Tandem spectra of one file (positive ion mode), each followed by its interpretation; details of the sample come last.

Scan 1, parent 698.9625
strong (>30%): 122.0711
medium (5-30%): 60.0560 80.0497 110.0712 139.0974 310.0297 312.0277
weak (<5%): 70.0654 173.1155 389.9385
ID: Low-mass fragments fit 139.0974 C6H11N4+, 122.0711 C6H8N3+, 110.0712 C5H8N3+, 80.0497 C5H6N+. Eluted at 2.4 min.

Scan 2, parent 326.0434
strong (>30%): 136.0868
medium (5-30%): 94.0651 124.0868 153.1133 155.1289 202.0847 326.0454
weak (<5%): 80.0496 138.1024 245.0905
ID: Ranked ion formulas (unconfirmed): C12H12N3O6S+ 0.11. Low-mass fragments fit 136.0868 C7H10N3+, 124.0868 C6H10N3+, 94.0651 C6H8N+. Eluted at 2.4 min.

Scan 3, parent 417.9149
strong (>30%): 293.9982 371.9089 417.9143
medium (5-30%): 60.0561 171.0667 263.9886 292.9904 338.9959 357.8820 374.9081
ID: Neutral losses: CH2O2 to 371.9089. Low-mass fragments fit 171.0667 C9H7N4+. Eluted at 2.4 min.

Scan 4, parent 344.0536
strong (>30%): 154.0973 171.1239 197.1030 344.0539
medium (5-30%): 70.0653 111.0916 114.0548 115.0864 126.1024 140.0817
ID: Low-mass fragments fit 154.0973 C7H12N3O+, 140.0817 C6H10N3O+, 126.1024 C6H12N3+, 115.0864 C5H11N2O+, 114.0548 C5H8NO2+, 111.0916 C6H11N2+, 70.0653 C4H8N+. Commonly read as 70.0653 (proline immonium), though other structures fit. Eluted at 2.4 min.

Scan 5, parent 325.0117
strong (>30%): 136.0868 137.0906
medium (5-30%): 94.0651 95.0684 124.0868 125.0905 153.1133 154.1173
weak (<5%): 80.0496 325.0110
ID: Low-mass fragments fit 124.0868 C6H10N3+, 94.0651 C6H8N+. Eluted at 2.4 min.

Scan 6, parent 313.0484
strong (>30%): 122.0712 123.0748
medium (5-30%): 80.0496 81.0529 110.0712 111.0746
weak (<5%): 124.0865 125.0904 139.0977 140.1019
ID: Low-mass fragments fit 110.0712 C5H8N3+, 80.0496 C5H6N+. Eluted at 2.4 min.

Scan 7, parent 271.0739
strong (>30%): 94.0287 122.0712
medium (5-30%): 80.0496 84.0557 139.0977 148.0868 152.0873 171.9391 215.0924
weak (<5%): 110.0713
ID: Ranked ion formulas (unconfirmed): C14H12ClN4+ 0.63. Top candidate: [M+H]+ of C14H11ClN4. Under C14H12ClN4+: assigned ions: 148.0868 C8H10N3+, 122.0712 C6H8N3+, 110.0713 C5H8N3+, 84.0557 C3H6N3+, 80.0496 C5H6N+. Eluted at 2.5 min.

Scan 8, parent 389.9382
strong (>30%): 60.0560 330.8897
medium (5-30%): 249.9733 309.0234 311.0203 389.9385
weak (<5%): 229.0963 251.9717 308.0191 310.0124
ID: Ranked ion formulas (unconfirmed): C11H9BrN3O6S+ 0.10. Eluted at 2.5 min.

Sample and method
Source given for the study: environmental samples
Acquired on: Q Exactive
Preparation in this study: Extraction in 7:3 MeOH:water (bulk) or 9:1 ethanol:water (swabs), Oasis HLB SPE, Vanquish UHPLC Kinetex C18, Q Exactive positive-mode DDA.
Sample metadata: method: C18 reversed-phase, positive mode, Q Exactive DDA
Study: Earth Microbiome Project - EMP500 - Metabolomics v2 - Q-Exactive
